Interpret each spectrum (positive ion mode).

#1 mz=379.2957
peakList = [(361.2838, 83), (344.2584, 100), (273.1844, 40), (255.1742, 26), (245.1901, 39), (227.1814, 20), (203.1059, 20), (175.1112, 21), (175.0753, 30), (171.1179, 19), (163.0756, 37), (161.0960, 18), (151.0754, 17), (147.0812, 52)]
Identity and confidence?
Ion formula probably C22H39N2O3+. Elutes at 4.8 min.
Peaks: 344.2584 = C22H34NO2+ (H2O + NH3 lost) | 245.1901 = C17H25O+ (C5H14N2O2 lost) | 175.1112 = C12H15O+ | 175.0753 = C11H11O2+ | 171.1179 = C13H15+ | 163.0756 = C10H11O2+ | 161.0960 = C11H13O+ | 151.0754 = C9H11O2+ | 147.0812 = C10H11O+

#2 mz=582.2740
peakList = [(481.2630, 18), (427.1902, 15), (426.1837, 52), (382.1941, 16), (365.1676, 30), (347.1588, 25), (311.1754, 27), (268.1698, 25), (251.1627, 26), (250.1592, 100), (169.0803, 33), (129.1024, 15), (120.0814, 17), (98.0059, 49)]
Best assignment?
Tentatively CNC(=O)NC(C(=O)NC(Cc1ccccc1)CC(O)C(Cc1ccccc1)NC(=O)OCc1cncs1)C(C)C (C30H39N5O5S, [M+H]+). Elutes at 4.9 min.
Possible structures for C30H39N5O5S [M+H]+ (probability): CNC(=O)NC(C(=O)NC(Cc1ccccc1)CC(O)C(Cc1ccccc1)NC(=O)OCc1cncs1)C(C)C 65% | other 35%
Peaks: 481.2630 = C27H37N4O2S+ (C3H3NO3 lost) | 365.1676 = C20H23N5S+• | 347.1588 = C22H23N2S+ | 169.0803 = C8H13N2S+ | 129.1024 = C6H13N2O+ | 120.0814 = C8H10N+ | 98.0059 = C4H4NS+

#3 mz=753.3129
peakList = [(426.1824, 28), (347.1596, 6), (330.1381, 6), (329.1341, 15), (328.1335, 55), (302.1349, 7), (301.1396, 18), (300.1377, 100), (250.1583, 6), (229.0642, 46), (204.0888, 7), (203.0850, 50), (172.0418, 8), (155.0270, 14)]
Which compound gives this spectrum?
Tentatively CC(C)C(NC(=O)N(C)Cc1csc(C(C)(O)CO)n1)C(=O)NC(Cc1ccccc1)CC(O)C(Cc1ccccc1)NC(=O)OCc1cncs1 (C37H48N6O7S2, [M+H]+). Elutes at 4.9 min.
Possible structures for C37H48N6O7S2 [M+H]+ (probability): CC(C)C(NC(=O)N(C)Cc1csc(C(C)(O)CO)n1)C(=O)NC(Cc1ccccc1)CC(O)C(Cc1ccccc1)NC(=O)OCc1cncs1 63% | CC(C)C(NC(=O)N(C)Cc1csc(C(C)(C)OO)n1)C(=O)NC(Cc1ccccc1)CC(O)C(Cc1ccccc1)NC(=O)OCc1cncs1 8% | other 29%
Peaks: 347.1596 = C10H27N4O7S+ | 302.1349 = C12H20N3O6+ | 300.1377 = C13H22N3O3S+ | 250.1583 = C10H24N3O2S+ | 229.0642 = C9H13N2O3S+ | 155.0270 = C6H7N2OS+

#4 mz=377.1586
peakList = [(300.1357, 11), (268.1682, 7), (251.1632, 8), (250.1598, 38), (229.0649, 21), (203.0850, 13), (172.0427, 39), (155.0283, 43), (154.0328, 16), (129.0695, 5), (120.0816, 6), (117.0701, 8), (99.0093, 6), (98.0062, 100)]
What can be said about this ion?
Small ions: 120.0816 C8H10N+, 117.0701 C9H9+. Elutes at 4.9 min.

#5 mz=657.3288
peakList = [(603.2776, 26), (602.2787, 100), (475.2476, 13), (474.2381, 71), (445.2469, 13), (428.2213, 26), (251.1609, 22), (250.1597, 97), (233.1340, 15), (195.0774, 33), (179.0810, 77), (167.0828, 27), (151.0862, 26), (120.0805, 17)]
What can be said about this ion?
Small ions: 120.0805 C8H10N+. Commonly read as 120.0805 (phenylalanine immonium), though other structures fit. Elutes at 4.9 min.

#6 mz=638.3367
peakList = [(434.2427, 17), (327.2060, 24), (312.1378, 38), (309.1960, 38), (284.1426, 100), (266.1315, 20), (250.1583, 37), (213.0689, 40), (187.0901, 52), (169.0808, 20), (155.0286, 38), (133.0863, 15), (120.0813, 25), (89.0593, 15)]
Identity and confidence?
Likely formula C34H47N5O5S ([M+H]+, ion C34H48N5O5S+). Elutes at 5.0 min.
Possible structures for C34H47N5O5S [M+H]+ (probability): CC(=O)NC(Cc1ccccc1)C(O)CC(Cc1ccccc1)NC(=O)C(NC(=O)N(C)Cc1csc(C(C)(C)O)n1)C(C)C (in silico) 12% | CC(=O)NC(Cc1ccccc1)CC(O)C(Cc1ccccc1)NC(=O)C(NC(=O)N(C)Cc1csc(C(C)(C)O)n1)C(C)C (in silico) 4% | other 84%
Peaks: 434.2427 = C18H36N5O5S+ | 312.1378 = C14H22N3O3S+ | 284.1426 = C13H22N3O2S+ | 266.1315 = C18H18O2+• | 250.1583 = C10H24N3O2S+ | 213.0689 = C9H13N2O2S+ | 187.0901 = C8H15N2OS+ | 155.0286 = C6H7N2OS+ | 120.0813 = C8H10N+

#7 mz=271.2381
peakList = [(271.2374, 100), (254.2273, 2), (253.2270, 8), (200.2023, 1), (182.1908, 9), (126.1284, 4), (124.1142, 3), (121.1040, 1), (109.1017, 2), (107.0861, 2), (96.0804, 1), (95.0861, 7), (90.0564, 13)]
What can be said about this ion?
Ion formula probably C15H31N2O2+. Elutes at 5.0 min.
Peaks: 271.2374 = C15H31N2O2+ precursor | 253.2270 = C15H29N2O+ (H2O lost) | 182.1908 = C12H24N+ (C3H7NO2 lost) | 126.1284 = C8H16N+ (C7H15NO2 lost) | 109.1017 = C8H13+ (C7H18N2O2 lost) | 107.0861 = C8H11+ (C7H20N2O2 lost) | 96.0804 = C6H10N+ (C9H21NO2 lost) | 95.0861 = C7H11+ (C8H20N2O2 lost)

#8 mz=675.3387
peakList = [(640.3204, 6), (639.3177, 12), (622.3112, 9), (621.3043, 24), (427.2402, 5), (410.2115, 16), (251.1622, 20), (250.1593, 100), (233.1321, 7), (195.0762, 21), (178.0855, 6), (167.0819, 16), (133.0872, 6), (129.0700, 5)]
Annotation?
Losses from the precursor: 2 H2O to 639.3177. Small ions: 167.0819 C8H11N2O2+. Elutes at 5.0 min.

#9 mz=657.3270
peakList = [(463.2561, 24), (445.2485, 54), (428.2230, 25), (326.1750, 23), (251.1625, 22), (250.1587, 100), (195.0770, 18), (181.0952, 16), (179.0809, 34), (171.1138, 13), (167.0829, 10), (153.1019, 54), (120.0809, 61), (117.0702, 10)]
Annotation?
Small ions: 120.0809 C8H10N+, 117.0702 C9H9+. Commonly read as 120.0809 (phenylalanine immonium), though other structures fit. Elutes at 5.0 min.

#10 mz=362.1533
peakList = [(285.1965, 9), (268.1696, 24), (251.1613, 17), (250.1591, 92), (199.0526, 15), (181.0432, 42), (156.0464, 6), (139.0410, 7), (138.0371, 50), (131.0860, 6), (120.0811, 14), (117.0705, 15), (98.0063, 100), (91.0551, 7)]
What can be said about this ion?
Small ions: 131.0860 C10H11+, 120.0811 C8H10N+, 117.0705 C9H9+. Ranked ion formulas (unconfirmed): C18H24N3O3S+ 0.45. Elutes at 5.0 min.

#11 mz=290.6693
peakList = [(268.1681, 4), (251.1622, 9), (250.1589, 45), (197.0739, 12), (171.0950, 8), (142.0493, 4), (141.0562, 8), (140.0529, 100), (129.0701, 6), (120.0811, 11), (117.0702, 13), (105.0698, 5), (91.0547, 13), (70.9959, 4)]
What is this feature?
Unassigned. Elutes at 5.1 min.

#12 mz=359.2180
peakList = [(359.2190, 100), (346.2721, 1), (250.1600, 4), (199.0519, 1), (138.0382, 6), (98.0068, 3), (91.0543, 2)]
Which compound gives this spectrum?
Ion formula probably C20H32NaO4+. A better scan would help confirm this. Elutes at 5.1 min.

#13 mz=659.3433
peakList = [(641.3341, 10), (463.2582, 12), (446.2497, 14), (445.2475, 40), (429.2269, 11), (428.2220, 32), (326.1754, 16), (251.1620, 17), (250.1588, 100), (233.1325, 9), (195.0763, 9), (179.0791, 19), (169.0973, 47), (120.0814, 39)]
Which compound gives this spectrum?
Ion formula probably C37H47N4O7+. Another ion of the same compound would help confirm this. Elutes at 5.1 min.
Peaks: 641.3341 = C37H45N4O6+ (H2O lost) | 463.2582 = C25H37NO7+• | 445.2475 = C25H35NO6+• | 428.2220 = C28H30NO3+ | 326.1754 = C20H24NO3+ | 250.1588 = C18H20N+ | 233.1325 = C18H17+ | 195.0763 = C9H11N2O3+ | 169.0973 = C8H13N2O2+ | 120.0814 = C8H10N+

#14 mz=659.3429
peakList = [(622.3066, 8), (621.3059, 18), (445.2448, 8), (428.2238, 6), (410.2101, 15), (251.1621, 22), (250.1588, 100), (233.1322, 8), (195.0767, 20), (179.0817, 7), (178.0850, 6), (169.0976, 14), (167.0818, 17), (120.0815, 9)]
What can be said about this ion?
Ion formula probably C37H47N4O7+. Another ion of the same compound would help confirm this. Elutes at 5.2 min.
Peaks: 445.2448 = C23H33N4O5+ | 428.2238 = C28H30NO3+ | 250.1588 = C18H20N+ | 233.1322 = C18H17+ | 195.0767 = C9H11N2O3+ | 179.0817 = C9H11N2O2+ | 169.0976 = C8H13N2O2+ | 167.0818 = C8H11N2O2+ | 120.0815 = C8H10N+

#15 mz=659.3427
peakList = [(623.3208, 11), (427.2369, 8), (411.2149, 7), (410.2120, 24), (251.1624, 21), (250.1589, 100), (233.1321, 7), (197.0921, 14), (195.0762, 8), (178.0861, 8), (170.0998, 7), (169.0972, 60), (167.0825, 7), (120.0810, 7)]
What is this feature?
Small ions: 169.0972 C8H13N2O2+, 120.0810 C8H10N+. Ranked ion formulas (unconfirmed): C30H44FN10O6+ 0.50. Elutes at 5.2 min.

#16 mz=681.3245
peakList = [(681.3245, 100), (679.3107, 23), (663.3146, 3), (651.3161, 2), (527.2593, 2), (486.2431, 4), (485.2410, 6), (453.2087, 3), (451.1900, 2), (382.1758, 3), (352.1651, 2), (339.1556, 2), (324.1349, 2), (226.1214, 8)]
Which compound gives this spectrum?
Losses from the precursor: H2O to 663.3146. Elutes at 5.2 min.

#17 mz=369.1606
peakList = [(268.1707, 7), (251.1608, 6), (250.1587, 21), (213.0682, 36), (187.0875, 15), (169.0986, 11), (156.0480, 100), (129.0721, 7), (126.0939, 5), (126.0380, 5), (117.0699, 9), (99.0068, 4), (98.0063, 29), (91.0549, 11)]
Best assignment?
Small ions: 117.0699 C9H9+, 91.0549 C7H7+. Elutes at 5.3 min.

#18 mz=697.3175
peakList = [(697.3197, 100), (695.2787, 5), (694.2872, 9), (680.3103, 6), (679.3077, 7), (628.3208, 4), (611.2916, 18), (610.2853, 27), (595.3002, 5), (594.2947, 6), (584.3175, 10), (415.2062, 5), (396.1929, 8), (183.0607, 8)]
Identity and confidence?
Losses from the precursor: H2O to 679.3077. Elutes at 5.3 min.

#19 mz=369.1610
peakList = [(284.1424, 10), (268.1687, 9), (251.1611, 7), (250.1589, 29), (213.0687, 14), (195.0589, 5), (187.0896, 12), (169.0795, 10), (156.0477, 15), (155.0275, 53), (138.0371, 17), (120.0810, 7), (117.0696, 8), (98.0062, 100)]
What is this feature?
Small ions: 120.0810 C8H10N+, 117.0696 C9H9+. Elutes at 5.3 min.

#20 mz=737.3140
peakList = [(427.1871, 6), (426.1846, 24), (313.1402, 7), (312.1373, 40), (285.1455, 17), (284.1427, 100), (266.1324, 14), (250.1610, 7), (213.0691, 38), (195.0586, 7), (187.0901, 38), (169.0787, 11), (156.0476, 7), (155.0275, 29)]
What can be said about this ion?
Tentatively Hydroxy Ritonavir, CC(C)C(NC(=O)N(C)Cc1csc(C(C)(C)O)n1)C(=O)NC(Cc1ccccc1)CC(O)C(Cc1ccccc1)NC(=O)OCc1cncs1 (C37H48N6O6S2, [M+H]+). Class: Carboxylic acids and derivatives. Elutes at 5.3 min.
Possible structures for C37H48N6O6S2 [M+H]+ (probability): Hydroxy Ritonavir, CC(C)C(NC(=O)N(C)Cc1csc(C(C)(C)O)n1)C(=O)NC(Cc1ccccc1)CC(O)C(Cc1ccccc1)NC(=O)OCc1cncs1 67% | other 33%
Peaks: 284.1427 = C13H22N3O2S+ | 266.1324 = C13H20N3OS+ | 213.0691 = C9H13N2O2S+ | 195.0586 = C9H11N2OS+ | 187.0901 = C8H15N2OS+ | 156.0476 = C7H10NOS+ | 155.0275 = C6H7N2OS+

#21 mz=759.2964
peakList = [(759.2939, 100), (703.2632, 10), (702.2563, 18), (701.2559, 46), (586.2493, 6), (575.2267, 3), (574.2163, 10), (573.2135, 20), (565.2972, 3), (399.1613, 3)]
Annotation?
Tentatively Hydroxy Ritonavir, CC(C)C(NC(=O)N(C)Cc1csc(C(C)(C)O)n1)C(=O)NC(Cc1ccccc1)CC(O)C(Cc1ccccc1)NC(=O)OCc1cncs1 (C37H48N6O6S2, [M+Na]+). Elutes at 5.3 min.
Possible structures for C37H48N6O6S2 [M+Na]+ (probability): Hydroxy Ritonavir, CC(C)C(NC(=O)N(C)Cc1csc(C(C)(C)O)n1)C(=O)NC(Cc1ccccc1)CC(O)C(Cc1ccccc1)NC(=O)OCc1cncs1 55% | other 45%
Peaks: 759.2939 = C37H48N6NaO6S2+ precursor | 701.2559 = C34H42N6NaO5S2+ (C3H6O lost)

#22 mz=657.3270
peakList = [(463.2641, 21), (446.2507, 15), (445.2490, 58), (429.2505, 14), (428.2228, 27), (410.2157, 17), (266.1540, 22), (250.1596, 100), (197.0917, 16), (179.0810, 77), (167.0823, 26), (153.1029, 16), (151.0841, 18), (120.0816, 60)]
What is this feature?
Small ions: 167.0823 C8H11N2O2+, 153.1029 C8H13N2O+. Elutes at 5.4 min.

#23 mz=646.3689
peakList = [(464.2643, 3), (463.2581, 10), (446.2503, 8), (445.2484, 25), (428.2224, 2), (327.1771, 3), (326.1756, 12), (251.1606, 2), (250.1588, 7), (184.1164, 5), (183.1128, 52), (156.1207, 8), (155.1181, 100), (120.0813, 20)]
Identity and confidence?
Small ions: 155.1181 C8H15N2O+, 120.0813 C8H10N+. Commonly read as 120.0813 (phenylalanine immonium), though other structures fit. Elutes at 5.4 min.

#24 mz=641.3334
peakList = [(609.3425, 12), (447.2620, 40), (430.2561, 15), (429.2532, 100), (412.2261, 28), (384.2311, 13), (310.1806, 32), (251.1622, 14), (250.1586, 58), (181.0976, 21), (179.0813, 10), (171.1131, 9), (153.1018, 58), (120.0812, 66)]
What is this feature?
Tentatively Cc1cccc(C)c1OCC(=O)NC(Cc1ccccc1)C(O)CC(Cc1ccccc1)NC(=O)C(C(C)C)n1ccc(=O)[nH]c1=O or a related isomer (C37H44N4O6, [M+H]+). Elutes at 5.7 min.
Possible structures for C37H44N4O6 [M+H]+ (probability): Cc1cccc(C)c1OCC(=O)NC(Cc1ccccc1)C(O)CC(Cc1ccccc1)NC(=O)C(C(C)C)n1ccc(=O)[nH]c1=O 40% | other 60%
Peaks: 447.2620 = C23H35N4O5+ (C14H10O lost) | 429.2532 = C28H33N2O2+ | 310.1806 = C20H24NO2+ | 250.1586 = C18H20N+ | 181.0976 = C9H13N2O2+ | 179.0813 = C9H11N2O2+ | 171.1131 = C8H15N2O2+ | 153.1018 = C8H13N2O+ | 120.0812 = C8H10N+

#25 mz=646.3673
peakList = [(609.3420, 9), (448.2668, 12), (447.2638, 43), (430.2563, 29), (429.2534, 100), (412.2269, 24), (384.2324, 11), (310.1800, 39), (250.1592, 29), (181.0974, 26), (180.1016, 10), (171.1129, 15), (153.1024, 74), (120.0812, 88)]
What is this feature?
Small ions: 171.1129 C8H15N2O2+, 153.1024 C8H13N2O+, 120.0812 C8H10N+. Commonly read as 120.0812 (phenylalanine immonium), though other structures fit. Elutes at 5.8 min.

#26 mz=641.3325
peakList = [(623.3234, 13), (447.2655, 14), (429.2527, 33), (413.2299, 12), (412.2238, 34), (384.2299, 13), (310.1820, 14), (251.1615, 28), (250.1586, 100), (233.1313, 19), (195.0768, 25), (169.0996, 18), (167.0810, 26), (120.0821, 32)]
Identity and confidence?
Tentatively Cc1cccc(C)c1OCC(=O)NC(Cc1ccccc1)C(O)CC(Cc1ccccc1)NC(=O)C(C(C)C)n1ccc(=O)[nH]c1=O or a related isomer (C37H44N4O6, [M+H]+). Elutes at 6.0 min.
Possible structures for C37H44N4O6 [M+H]+ (probability): Cc1cccc(C)c1OCC(=O)NC(Cc1ccccc1)C(O)CC(Cc1ccccc1)NC(=O)C(C(C)C)n1ccc(=O)[nH]c1=O 40% | other 60%
Peaks: 623.3234 = C37H43N4O5+ (H2O lost) | 447.2655 = C28H35N2O3+ (C9H10N2O3 lost) | 429.2527 = C25H35NO5+• | 412.2238 = C23H30N3O4+ | 384.2299 = C22H30N3O3+ | 250.1586 = C18H20N+ | 195.0768 = C9H11N2O3+ | 167.0810 = C8H11N2O2+

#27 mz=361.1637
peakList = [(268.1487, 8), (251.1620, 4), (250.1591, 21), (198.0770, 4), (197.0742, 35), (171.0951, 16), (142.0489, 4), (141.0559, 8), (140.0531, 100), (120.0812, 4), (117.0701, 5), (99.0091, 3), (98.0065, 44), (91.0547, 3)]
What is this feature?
Small ions: 117.0701 C9H9+. Ranked ion formulas (unconfirmed): C12H29N2O8S+ 0.11. Elutes at 6.0 min.

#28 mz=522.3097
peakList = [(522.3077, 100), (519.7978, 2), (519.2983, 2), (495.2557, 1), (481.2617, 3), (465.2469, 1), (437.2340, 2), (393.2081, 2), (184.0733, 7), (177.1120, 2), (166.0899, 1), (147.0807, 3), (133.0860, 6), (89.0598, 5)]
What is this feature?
Small ions: 133.0860 C6H13O3+, 89.0598 C4H9O2+. Commonly read as 133.0860 (polyethylene glycol unit), 89.0598 (polyethylene glycol unit), though other structures fit. Elutes at 6.2 min.

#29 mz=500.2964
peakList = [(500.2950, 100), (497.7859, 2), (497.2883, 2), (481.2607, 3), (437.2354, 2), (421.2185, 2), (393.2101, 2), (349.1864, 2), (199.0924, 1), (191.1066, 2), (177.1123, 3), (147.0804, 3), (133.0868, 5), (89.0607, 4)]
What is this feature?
Small ions: 147.0804 C10H11O+. Elutes at 6.2 min.

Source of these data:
Species: Homo sapiens
Acquired on: maXis
Preparation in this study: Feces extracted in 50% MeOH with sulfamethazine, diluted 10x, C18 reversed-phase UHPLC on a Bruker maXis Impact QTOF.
Sample metadata: material: feces; treatment: with buffer; extract: 50% methanol; method: C18 RP-UHPLC, Bruker maXis Impact; clinical group: HIV infection with opioid and methamphetamine addiction
Data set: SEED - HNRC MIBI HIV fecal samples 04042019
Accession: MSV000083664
